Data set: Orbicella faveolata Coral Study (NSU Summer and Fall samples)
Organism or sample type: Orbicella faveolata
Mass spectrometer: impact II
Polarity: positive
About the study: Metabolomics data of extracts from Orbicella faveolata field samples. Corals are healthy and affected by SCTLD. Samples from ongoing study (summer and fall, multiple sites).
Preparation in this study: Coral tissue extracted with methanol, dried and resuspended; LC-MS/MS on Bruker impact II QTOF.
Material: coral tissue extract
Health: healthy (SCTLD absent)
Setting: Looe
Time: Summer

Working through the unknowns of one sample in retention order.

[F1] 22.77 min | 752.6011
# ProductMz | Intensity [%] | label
752.6035 | 100 | C44H82NO8+ precursor
104.1072 | 96 | C5H14NO+
132.1022 | 31 | C6H14NO2+
361.2744 | 14 | C23H37O3+
392.2935 | 8 | 
178.1077 | 7 | C7H16NO4+
105.1104 | 5 | 
294.3159 | 4 | 
86.0970 | 3 | 
611.5396 | 3 | 
119.0863 | 3 | 
93.0703 | 3 | 
81.0703 | 2 | 
307.3005 | 2 | 
496.3657 | 2 | 
203.1800 | 2 | 
Call: Best ion formula, uncertain: C44H82NO8+.

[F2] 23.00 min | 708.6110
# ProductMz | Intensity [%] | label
85.0284 | 100 | C4H5O2+
708.6121 | 90 | C43H82NO6+ precursor
706.5989 | 26 | 
109.1014 | 6 | C8H13+
81.0702 | 5 | C6H9+
Call: Best ion formula, uncertain: C43H82NO6+. A better scan would help confirm this.

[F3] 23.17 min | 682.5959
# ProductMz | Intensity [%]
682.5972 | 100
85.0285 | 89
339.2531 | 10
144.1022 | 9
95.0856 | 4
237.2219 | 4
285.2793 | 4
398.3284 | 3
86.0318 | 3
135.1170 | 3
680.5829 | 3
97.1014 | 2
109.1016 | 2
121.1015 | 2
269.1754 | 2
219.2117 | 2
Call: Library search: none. Formula candidates: C41H80NO6+ 0.88. If C41H80NO6+: main product ions: 339.2531 C20H35O4+, 285.2793 C18H37O2+, 237.2219 C16H29O+, 95.0856 C7H11+, 85.0285 C4H5O2+.

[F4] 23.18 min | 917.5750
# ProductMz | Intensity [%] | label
917.5787 | 100 | C56H77N4O7+ precursor
639.2823 | 19 | C36H39N4O7+
579.2619 | 16 | C34H35N4O5+
607.2559 | 10 | C35H35N4O6+
552.2744 | 10 | C35H38NO5+
565.2472 | 8 | C35H35NO6+•
885.5524 | 7 | C55H73N4O6+ (CH4O lost)
503.2454 | 5 | C32H31N4O2+
Call: Best ion formula, uncertain: C56H77N4O7+. A better scan would help confirm this.
Chance of each structure for C56H76N4O7 [M+H]+: C=Cc1c(C)c2cc3nc(c4c5nc(cc6[nH]c(cc1[nH]2)c(C)c6CC)C(C)=C5C(=O)OC4(OC)C(=O)OC)C(CCC(=O)OCC=C(C)CCCC(C)CCCC(C)CCCC(C)C)C3C 26%; C=Cc1c2[nH]c(c1C)C=C1N=C(C(=C(O)C(=O)OC)C3=NC(=CC4=NC(=C2)C(C)=C4CC)C(C)=C3C(=O)OC)C(CCC(=O)OCC=C(C)CCCC(C)CCCC(C)CCCC(C)C)C1C 17%; something else 57%

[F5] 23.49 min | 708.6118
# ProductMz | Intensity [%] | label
708.6105 | 100 | C43H82NO6+ precursor
85.0285 | 83 | C4H5O2+
144.1021 | 11 | C7H14NO2+
95.0857 | 6 | C7H11+
109.1016 | 5 | C8H13+
Call: Best ion formula, uncertain: C43H82NO6+. A better scan would help confirm this.

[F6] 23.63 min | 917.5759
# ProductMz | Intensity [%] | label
917.5781 | 100 | C56H77N4O7+ precursor
639.2825 | 17 | C36H39N4O7+
579.2612 | 14 | C34H35N4O5+
621.2707 | 12 | C36H37N4O6+
607.2542 | 8 | C35H35N4O6+
552.2735 | 6 | 
184.0737 | 5 | 
Call: C56H77N4O7+; most likely C56H76N4O7 as [M+H]+. No structure assigned. Class: Tetrapyrroles and derivatives. A better scan would help confirm this.
Chance of each structure for C56H76N4O7 [M+H]+: C=Cc1c(C)c2cc3nc(c4c5nc(cc6[nH]c(cc1[nH]2)c(C)c6CC)C(C)=C5C(=O)OC4(OC)C(=O)OC)C(CCC(=O)OCC=C(C)CCCC(C)CCCC(C)CCCC(C)C)C3C 29%; C=Cc1c2[nH]c(c1C)C=C1N=C(C(=C(O)C(=O)OC)C3=NC(=CC4=NC(=C2)C(C)=C4CC)C(C)=C3C(=O)OC)C(CCC(=O)OCC=C(C)CCCC(C)CCCC(C)CCCC(C)C)C1C 20%; something else 51%

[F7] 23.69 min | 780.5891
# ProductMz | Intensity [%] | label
196.0731 | 100 | C6H15NO4P+
184.0732 | 53 | 
780.5882 | 22 | C45H83NO7P+ precursor
98.0963 | 13 | C6H12N+
104.1072 | 5 | C5H14NO+
778.6165 | 4 | 
Call: Best ion formula, uncertain: C45H83NO7P+. Class: Glycerophospholipids.

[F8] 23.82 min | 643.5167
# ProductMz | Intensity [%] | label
518.4923 | 100 | C34H64NO2+ (C2H8NO3P lost)
262.2531 | 100 | C18H32N+
280.2633 | 39 | C18H34NO+
500.4832 | 36 | C34H62NO+ (C2H10NO4P lost)
643.5145 | 22 | C36H72N2O5P+ precursor
625.5044 | 18 | 
95.0856 | 16 | C7H11+
81.0698 | 12 | C6H9+
83.0856 | 10 | C6H11+
97.1014 | 10 | C7H13+
109.1013 | 9 | C8H13+
119.0861 | 8 | C9H11+
133.1011 | 8 | C10H13+
256.2641 | 7 | C16H34NO+
91.0544 | 7 | C7H7+
245.2264 | 6 | C18H29+
69.0702 | 5 | C5H9+
147.1163 | 3 | 
Call: C36H72N2O5P+; most likely C36H71N2O5P as [M+H]+. No structure assigned.
Chance of each structure for C36H71N2O5P [M+H]+: CCCCCCCCCC=CCCC=CC(O)C(COP(=O)(O)CCN)NC(=O)CCCCCCCCCCCCCCC 35%; something else 65%
